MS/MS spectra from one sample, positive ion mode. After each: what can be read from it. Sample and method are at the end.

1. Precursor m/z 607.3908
Peak: 383.1415, Intensity: 275
Peak: 439.2043, Intensity: 2491 = C26H32O4P+
Peak: 495.2669, Intensity: 9999 = C30H40O4P+
Peak: 551.3295, Intensity: 2568 = C34H48O4P+ (loss of C4H8)
Peak: 607.3925, Intensity: 210 = C38H56O4P+ precursor
Assignment: Likely formula C38H55O4P ([M+H]+, ion C38H56O4P+). Class: Organic phosphoric acids and derivatives. Observed at 21.0 min.
Possible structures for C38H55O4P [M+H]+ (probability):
  CC(C)(C)c1ccc(OP(=O)(Oc2ccc(C(C)(C)C)cc2C(C)(C)C)Oc2ccc(C(C)(C)C)cc2C(C)(C)C)cc1 (in silico): 16%
  (2-tert-butylphenyl) bis(2,4-ditert-butylphenyl) phosphate, CC(C)(C)c1ccc(OP(=O)(Oc2ccccc2C(C)(C)C)Oc2ccc(C(C)(C)C)cc2C(C)(C)C)c(C(C)(C)C)c1: 4%
  something else: 80%

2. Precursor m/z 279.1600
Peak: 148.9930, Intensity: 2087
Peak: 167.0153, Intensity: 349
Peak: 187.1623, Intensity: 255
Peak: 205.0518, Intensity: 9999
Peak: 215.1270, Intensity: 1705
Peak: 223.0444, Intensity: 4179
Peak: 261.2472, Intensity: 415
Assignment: Ion formula C16H23O4+; adduct and structure open. This scan alone may not settle the call. Some main peaks are unassigned, so the spectrum may be mixed. Observed at 20.2 min.

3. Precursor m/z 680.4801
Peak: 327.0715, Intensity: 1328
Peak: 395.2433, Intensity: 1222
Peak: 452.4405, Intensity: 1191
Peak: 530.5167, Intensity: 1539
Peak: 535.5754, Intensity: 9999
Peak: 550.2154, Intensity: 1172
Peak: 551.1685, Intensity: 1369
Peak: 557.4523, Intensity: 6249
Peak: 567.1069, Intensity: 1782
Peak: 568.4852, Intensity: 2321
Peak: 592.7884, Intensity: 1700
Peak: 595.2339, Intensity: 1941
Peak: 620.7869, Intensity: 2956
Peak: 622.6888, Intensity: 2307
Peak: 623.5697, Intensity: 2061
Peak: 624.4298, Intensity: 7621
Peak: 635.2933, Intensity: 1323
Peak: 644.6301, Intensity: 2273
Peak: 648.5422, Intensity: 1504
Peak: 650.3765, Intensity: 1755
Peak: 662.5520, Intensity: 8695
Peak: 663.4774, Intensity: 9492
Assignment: Ion formula probably C42H67NO4P+. This ion alone may not settle the call. Observed at 21.1 min.

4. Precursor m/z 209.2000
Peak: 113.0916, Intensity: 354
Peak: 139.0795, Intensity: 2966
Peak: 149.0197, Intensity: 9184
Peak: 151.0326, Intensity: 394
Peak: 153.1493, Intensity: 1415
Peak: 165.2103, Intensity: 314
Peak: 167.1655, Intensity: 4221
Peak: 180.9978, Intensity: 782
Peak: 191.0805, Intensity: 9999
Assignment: Ion formula probably C13H25N2+. This scan alone may not settle the call. Some main peaks are unassigned, so the spectrum may be mixed. Observed at 19.2 min.

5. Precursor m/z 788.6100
Peak: 125.0001, Intensity: 367
Peak: 184.0736, Intensity: 9999 = C5H15NO4P+
Peak: 185.0771, Intensity: 2392
Peak: 186.0779, Intensity: 1020
Assignment: Ion formula probably C44H87NO8P+. This ion alone may not settle the call. Observed at 20.7 min.

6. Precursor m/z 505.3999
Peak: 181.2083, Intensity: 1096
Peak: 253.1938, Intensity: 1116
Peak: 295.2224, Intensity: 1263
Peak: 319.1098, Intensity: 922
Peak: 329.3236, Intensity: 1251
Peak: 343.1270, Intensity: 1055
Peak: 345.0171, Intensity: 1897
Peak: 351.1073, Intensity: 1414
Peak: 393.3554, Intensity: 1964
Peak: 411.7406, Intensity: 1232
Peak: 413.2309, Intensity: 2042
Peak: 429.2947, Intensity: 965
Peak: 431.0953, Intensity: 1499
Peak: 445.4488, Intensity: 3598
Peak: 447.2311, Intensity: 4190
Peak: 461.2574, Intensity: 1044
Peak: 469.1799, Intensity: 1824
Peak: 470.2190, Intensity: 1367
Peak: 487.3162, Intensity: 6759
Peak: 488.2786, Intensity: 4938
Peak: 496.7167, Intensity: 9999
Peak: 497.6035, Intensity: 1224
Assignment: Ion formula probably C30H53N2O4+. This scan alone may not settle the call. Observed at 19.4 min.

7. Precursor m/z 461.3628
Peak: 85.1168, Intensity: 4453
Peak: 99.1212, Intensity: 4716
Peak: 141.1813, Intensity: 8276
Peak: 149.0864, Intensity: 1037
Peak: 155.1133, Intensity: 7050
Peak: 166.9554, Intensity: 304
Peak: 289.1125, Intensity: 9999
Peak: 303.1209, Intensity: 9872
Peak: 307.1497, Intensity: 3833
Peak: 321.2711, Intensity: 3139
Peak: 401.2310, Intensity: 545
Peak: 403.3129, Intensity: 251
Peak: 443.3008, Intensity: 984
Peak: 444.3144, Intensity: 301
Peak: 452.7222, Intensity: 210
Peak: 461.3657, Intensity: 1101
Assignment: Ion formula C29H49O4+; adduct and structure open. This scan alone may not settle the call. Some main peaks are unassigned, so the spectrum may be mixed. Observed at 19.9 min.

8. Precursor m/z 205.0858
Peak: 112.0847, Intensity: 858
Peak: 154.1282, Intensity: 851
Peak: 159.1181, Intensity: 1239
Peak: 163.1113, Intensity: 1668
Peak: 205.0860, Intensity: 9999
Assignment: Ion formula probably C12H13O3+. This scan alone may not settle the call. Observed at 19.4 min.

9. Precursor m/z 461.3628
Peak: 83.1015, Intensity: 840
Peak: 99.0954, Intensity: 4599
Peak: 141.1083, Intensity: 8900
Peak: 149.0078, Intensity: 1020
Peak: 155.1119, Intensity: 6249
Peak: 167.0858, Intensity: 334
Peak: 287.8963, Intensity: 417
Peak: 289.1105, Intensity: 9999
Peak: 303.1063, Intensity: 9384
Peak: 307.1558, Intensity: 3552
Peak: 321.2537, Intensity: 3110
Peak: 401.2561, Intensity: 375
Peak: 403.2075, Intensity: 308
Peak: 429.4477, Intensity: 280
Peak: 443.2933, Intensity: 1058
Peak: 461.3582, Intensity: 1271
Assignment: Ion formula C29H49O4+; adduct and structure open. This scan alone may not settle the call. Some main peaks are unassigned, so the spectrum may be mixed. Observed at 19.5 min.

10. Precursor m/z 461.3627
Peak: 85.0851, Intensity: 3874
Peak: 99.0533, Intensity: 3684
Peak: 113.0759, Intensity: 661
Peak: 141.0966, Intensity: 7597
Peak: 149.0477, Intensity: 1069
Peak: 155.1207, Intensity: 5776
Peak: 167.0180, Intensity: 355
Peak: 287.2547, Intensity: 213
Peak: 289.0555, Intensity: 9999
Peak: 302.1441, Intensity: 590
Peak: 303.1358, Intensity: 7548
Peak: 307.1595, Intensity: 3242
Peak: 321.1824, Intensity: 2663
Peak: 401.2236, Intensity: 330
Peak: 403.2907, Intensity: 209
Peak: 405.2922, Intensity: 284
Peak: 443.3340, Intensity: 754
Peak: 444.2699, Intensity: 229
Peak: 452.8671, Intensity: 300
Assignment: Ion formula C29H49O4+; adduct and structure open. This scan alone may not settle the call. Some main peaks are unassigned, so the spectrum may be mixed. Observed at 20.8 min.

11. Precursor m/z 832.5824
Peak: 146.9820, Intensity: 4028 = C2H5NaO4P+
Peak: 341.3055, Intensity: 772 = C21H41O3+
Peak: 489.2386, Intensity: 455 = C25H39NaO6P+
Peak: 627.5362, Intensity: 1548
Peak: 649.5171, Intensity: 9999
Peak: 773.5106, Intensity: 1389 = C43H75NaO8P+ (loss of C3H9N)
Peak: 832.5842, Intensity: 334 = C46H84NNaO8P+ precursor
Assignment: Tentatively the lipid PC 38:4 (C46H84NO8P, [M+Na]+). Observed at 20.5 min.

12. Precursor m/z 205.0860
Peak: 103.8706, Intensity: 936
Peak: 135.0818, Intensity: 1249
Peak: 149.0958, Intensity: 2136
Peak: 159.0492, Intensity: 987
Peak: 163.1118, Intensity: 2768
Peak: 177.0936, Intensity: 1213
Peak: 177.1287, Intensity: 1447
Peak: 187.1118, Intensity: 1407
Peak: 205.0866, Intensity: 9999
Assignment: Ion formula probably C12H13O3+. This scan alone may not settle the call. Observed at 18.9 min.

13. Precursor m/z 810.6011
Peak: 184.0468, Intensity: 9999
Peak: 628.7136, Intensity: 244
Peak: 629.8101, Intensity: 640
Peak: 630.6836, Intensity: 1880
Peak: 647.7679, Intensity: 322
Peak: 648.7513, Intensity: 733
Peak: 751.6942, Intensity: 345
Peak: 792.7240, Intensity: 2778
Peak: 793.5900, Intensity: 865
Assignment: Ion formula probably C46H85NO8P+. Observed at 19.6 min.

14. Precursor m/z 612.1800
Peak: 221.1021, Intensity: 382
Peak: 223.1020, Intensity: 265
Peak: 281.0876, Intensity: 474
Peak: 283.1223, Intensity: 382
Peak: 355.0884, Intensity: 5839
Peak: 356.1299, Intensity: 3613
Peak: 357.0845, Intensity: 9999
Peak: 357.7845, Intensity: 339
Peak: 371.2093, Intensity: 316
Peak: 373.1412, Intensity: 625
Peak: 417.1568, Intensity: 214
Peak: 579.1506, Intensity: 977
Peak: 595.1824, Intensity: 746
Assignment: Reads as siloxane background ion. This scan alone may not settle the call. Observed at 20.4 min.

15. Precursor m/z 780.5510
Peak: 146.9820, Intensity: 9281 = C2H5NaO4P+
Peak: 184.0737, Intensity: 356
Peak: 465.2386, Intensity: 553 = C23H39NaO6P+
Peak: 575.5042, Intensity: 5082
Peak: 597.4865, Intensity: 9999
Peak: 721.4796, Intensity: 2756 = C39H71NaO8P+ (loss of C3H9N)
Peak: 780.5536, Intensity: 1004 = C42H80NNaO8P+ precursor
Assignment: Likely formula C42H80NO8P ([M+Na]+, ion C42H80NNaO8P+). Class: Glycerophospholipids. Observed at 18.9 min.

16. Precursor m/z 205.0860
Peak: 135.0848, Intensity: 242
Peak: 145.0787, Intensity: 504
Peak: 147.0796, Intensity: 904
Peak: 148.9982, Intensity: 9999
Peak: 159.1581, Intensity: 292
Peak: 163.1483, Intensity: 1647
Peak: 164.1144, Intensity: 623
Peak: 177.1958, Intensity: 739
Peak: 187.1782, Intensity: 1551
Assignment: Ion formula probably C12H13O3+. This scan alone may not settle the call. Some main peaks are unassigned, so the spectrum may be mixed. Observed at 19.8 min.

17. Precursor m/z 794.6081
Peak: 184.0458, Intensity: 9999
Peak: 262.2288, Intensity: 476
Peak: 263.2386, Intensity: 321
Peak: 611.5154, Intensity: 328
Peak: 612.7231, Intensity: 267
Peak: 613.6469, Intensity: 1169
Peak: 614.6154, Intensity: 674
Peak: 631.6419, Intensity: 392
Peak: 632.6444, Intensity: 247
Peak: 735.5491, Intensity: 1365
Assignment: Ion formula C46H85NO7P+; adduct and structure open. This scan alone may not settle the call. Observed at 19.9 min.

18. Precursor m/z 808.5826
Peak: 146.9821, Intensity: 8759 = C2H5NaO4P+
Peak: 465.2386, Intensity: 589 = C23H39NaO6P+
Peak: 603.5364, Intensity: 4802
Peak: 625.5182, Intensity: 9999
Peak: 749.5111, Intensity: 2854 = C41H75NaO8P+ (loss of C3H9N)
Peak: 808.5846, Intensity: 1036 = C44H84NNaO8P+ precursor
Assignment: Ion formula probably C44H84NNaO8P+. Class: Glycerophospholipids. Observed at 20.8 min.

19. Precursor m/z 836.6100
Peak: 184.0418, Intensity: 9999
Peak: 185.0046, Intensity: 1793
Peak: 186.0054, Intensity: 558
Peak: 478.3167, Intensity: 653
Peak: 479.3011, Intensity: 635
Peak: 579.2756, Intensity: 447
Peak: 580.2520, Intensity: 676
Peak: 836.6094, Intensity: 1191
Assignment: Ion formula probably C48H85NO8P+. What was isolated is the M+2 isotope of that ion. Observed at 20.1 min.

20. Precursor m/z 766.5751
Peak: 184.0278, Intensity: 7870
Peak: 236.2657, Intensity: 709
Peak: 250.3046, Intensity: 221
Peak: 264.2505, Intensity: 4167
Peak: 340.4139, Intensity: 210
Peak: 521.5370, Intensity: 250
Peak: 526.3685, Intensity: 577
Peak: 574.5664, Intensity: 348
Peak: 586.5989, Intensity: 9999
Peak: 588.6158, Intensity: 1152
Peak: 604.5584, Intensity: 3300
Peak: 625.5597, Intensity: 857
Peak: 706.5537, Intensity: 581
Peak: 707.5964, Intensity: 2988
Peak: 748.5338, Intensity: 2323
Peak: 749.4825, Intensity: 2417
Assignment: Ion formula C44H81NO7P+; adduct and structure open. This scan alone may not settle the call. Observed at 19.7 min.

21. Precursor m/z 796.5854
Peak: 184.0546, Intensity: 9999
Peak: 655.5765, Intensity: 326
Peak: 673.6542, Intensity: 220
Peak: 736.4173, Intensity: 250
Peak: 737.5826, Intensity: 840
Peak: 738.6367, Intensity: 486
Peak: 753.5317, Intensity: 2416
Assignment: Ion formula C45H83NO8P+; adduct and structure open. This scan alone may not settle the call. Some main peaks are unassigned, so the spectrum may be mixed. Observed at 19.6 min.

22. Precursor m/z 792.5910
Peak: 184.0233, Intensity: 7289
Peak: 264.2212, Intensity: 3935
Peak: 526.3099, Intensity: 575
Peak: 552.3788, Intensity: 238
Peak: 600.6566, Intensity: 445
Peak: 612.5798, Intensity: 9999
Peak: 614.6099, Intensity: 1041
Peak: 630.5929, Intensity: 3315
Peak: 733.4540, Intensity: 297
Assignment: Tentatively the lipid PC 38:4 (C46H84NO8P, [M+H-H2O]+). This scan alone may not settle the call. Observed at 19.7 min.

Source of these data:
Source: Homo sapiens
Acquired on: LTQ Velos ETD
Material: cerebrospinal fluid
Method: LC-MS/MS lipidomics, positive mode
Clinical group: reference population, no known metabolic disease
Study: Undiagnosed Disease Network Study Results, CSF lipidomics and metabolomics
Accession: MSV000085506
